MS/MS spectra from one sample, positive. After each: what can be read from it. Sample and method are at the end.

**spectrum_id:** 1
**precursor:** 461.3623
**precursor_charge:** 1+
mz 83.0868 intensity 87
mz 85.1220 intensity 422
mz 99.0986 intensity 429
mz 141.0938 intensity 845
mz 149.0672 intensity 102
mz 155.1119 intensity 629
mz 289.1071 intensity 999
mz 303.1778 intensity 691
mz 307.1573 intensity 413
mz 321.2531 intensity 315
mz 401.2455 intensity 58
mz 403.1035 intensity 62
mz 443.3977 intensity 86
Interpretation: Best ion formula, uncertain: C29H49O4+. This ion alone may not settle the call. Much of the strong signal is not assigned to this ion. RT 1851 s.

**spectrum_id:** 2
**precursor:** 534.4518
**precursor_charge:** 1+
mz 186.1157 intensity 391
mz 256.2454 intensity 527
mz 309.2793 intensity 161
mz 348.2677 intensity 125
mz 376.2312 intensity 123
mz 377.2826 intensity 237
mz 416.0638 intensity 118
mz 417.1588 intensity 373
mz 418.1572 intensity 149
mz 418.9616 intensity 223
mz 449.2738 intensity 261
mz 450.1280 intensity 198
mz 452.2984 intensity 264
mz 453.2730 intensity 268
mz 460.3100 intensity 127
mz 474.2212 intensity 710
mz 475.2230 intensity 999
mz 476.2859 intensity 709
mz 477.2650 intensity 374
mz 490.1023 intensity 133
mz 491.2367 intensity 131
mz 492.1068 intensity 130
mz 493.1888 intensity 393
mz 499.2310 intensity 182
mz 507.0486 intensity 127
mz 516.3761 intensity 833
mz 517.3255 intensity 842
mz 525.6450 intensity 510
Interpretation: Best ion formula, uncertain: C33H60NO4+. A better scan would help confirm this. Much of the strong signal is not assigned to this ion. RT 1854 s.

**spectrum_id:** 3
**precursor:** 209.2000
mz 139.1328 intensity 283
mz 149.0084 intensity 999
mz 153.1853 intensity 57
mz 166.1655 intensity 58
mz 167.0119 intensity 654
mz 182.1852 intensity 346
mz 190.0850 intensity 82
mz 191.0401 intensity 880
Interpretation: Reads as siloxane background ion. A better scan would help confirm this. RT 1857 s.

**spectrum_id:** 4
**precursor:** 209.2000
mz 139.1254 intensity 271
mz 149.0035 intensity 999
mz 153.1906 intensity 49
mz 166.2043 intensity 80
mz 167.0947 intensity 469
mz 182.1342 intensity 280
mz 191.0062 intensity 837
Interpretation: Reads as siloxane background ion. A better scan would help confirm this. RT 1868 s.

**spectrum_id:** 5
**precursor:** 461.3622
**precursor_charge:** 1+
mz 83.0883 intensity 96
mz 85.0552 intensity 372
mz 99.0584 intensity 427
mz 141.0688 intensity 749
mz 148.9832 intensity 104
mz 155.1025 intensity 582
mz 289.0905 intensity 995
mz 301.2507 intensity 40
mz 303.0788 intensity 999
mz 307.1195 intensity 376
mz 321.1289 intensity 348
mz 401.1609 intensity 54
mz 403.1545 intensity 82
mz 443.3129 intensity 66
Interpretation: Best ion formula, uncertain: C29H49O4+. This ion alone may not settle the call. Much of the strong signal is not assigned to this ion. RT 1871 s.

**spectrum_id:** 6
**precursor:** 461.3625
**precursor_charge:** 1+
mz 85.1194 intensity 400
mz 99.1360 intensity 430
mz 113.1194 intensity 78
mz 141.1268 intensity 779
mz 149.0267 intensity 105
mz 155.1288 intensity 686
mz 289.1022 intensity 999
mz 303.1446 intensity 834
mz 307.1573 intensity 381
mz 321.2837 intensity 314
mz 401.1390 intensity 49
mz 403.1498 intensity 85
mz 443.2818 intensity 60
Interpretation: Best ion formula, uncertain: C29H49O4+. This ion alone may not settle the call. Much of the strong signal is not assigned to this ion. RT 1892 s.

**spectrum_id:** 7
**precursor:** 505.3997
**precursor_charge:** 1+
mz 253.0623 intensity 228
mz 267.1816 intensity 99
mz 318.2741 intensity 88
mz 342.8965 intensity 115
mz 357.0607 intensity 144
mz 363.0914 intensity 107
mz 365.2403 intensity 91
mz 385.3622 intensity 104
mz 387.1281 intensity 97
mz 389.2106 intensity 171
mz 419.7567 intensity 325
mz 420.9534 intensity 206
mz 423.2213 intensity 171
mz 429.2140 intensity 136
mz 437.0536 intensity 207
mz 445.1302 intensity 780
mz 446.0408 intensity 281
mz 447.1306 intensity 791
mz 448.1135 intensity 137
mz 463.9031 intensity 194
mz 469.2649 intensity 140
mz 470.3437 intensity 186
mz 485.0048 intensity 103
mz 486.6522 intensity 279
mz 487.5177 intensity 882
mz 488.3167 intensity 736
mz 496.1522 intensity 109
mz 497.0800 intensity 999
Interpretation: Best ion formula, uncertain: C30H53N2O4+. A better scan would help confirm this. Much of the strong signal is not assigned to this ion. RT 1912 s.

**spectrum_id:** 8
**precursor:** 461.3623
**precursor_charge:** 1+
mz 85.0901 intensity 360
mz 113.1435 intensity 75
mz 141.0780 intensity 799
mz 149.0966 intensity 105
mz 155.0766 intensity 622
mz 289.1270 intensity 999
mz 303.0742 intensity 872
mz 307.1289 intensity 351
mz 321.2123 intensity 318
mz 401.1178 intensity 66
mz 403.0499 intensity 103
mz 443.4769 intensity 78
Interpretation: Best ion formula, uncertain: C29H49O4+. This ion alone may not settle the call. Much of the strong signal is not assigned to this ion. RT 1913 s.

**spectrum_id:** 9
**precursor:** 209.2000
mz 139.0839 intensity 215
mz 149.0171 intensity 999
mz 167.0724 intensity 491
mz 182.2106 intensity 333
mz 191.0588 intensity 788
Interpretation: Reads as siloxane background ion. A better scan would help confirm this. RT 1930 s.

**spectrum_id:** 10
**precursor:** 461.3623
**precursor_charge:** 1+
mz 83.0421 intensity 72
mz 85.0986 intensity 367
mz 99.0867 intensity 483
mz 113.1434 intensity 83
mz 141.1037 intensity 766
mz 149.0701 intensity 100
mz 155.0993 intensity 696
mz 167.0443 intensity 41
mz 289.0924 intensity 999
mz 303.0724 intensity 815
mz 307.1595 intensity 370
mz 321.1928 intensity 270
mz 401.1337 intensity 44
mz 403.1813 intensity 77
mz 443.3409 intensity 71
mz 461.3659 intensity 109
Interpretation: Best ion formula, uncertain: C29H49O4+. This ion alone may not settle the call. Much of the strong signal is not assigned to this ion. RT 1935 s.

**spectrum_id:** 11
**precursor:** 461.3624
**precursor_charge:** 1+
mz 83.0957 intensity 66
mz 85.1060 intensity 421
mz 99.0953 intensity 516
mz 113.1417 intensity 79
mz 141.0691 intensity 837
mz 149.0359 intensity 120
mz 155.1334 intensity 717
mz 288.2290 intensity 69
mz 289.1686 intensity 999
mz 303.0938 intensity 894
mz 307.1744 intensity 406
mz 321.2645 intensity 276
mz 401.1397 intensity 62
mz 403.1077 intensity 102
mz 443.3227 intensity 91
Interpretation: Best ion formula, uncertain: C29H49O4+. A better scan would help confirm this. Much of the strong signal is not assigned to this ion. RT 1945 s.

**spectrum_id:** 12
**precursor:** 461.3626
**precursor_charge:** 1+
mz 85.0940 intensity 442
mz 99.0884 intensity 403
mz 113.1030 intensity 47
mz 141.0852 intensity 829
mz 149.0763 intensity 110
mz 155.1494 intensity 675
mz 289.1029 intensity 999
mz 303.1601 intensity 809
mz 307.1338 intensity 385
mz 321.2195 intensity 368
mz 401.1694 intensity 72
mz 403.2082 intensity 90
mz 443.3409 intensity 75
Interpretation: Best ion formula, uncertain: C29H49O4+. A better scan would help confirm this. Much of the strong signal is not assigned to this ion. RT 1956 s.

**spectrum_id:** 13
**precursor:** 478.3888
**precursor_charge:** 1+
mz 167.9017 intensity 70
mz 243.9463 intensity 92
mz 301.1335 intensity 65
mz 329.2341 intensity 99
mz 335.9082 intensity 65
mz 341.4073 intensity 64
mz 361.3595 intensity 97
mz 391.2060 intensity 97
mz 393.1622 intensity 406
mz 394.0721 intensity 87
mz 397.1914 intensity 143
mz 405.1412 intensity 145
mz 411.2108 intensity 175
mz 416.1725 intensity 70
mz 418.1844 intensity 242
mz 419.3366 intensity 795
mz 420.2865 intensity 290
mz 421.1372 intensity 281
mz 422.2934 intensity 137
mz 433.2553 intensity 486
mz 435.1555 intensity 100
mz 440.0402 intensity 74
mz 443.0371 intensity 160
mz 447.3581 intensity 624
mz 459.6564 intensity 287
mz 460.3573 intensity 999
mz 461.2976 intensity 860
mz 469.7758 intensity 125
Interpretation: Best ion formula, uncertain: C29H52NO4+. Much of the strong signal is not assigned to this ion. RT 1959 s.

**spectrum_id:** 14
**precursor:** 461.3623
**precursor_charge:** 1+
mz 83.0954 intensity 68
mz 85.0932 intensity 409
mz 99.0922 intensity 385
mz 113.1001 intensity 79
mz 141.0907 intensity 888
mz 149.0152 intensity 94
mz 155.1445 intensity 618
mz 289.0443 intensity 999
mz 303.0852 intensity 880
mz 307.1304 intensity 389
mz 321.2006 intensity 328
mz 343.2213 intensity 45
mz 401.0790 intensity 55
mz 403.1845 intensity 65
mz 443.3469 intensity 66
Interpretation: Best ion formula, uncertain: C29H49O4+. A better scan would help confirm this. Much of the strong signal is not assigned to this ion. RT 1977 s.

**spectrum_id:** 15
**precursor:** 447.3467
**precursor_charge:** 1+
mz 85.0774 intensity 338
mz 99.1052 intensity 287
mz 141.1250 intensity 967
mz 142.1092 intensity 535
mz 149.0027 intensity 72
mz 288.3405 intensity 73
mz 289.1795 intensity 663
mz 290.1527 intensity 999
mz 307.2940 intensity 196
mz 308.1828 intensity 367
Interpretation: Best ion formula, uncertain: C28H47O4+. Much of the strong signal is not assigned to this ion. RT 1983 s.

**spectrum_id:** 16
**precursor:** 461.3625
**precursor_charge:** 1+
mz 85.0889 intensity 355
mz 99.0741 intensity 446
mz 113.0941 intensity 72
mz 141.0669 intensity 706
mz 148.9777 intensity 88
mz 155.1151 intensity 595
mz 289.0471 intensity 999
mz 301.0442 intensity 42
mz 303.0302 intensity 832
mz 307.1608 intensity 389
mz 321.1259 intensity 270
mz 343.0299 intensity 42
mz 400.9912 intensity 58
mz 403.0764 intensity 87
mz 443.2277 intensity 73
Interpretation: Best ion formula, uncertain: C29H49O4+. This ion alone may not settle the call. Much of the strong signal is not assigned to this ion. RT 1998 s.

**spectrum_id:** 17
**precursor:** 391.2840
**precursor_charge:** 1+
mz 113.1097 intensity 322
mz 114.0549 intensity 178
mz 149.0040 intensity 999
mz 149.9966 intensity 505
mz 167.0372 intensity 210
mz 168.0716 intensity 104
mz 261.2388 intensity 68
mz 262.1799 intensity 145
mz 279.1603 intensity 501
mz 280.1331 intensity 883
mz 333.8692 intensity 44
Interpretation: Best ion formula, uncertain: C24H39O4+. A better scan would help confirm this. Much of the strong signal is not assigned to this ion. RT 2005 s.

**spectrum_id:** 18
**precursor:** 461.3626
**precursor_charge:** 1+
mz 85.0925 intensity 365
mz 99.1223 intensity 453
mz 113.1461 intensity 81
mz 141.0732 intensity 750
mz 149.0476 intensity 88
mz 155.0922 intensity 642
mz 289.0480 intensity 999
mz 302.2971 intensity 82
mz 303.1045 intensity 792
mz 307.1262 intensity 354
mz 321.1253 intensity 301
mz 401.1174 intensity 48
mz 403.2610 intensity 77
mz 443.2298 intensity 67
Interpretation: Best ion formula, uncertain: C29H49O4+. This ion alone may not settle the call. Much of the strong signal is not assigned to this ion. RT 2019 s.

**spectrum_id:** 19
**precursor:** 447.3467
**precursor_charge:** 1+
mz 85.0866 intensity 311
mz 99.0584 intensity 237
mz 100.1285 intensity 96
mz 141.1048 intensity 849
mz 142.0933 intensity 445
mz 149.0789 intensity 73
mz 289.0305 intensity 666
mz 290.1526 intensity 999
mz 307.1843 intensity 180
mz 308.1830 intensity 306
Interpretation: Best ion formula, uncertain: C28H47O4+. A better scan would help confirm this. Much of the strong signal is not assigned to this ion. RT 2025 s.

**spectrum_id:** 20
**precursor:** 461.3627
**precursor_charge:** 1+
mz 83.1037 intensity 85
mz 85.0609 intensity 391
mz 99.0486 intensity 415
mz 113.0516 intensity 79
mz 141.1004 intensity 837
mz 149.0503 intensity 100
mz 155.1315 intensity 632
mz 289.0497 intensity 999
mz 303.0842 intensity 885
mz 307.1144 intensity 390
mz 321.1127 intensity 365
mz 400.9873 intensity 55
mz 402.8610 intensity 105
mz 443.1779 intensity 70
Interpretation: Best ion formula, uncertain: C29H49O4+. This ion alone may not settle the call. Much of the strong signal is not assigned to this ion. RT 2040 s.

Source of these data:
Acquired on: LTQ Velos ETD
Method: LC-MS/MS lipidomics, positive mode
Run type: pooled QC
Dataset: Undiagnosed Disease Network Study Results, CSF lipidomics and metabolomics
MassIVE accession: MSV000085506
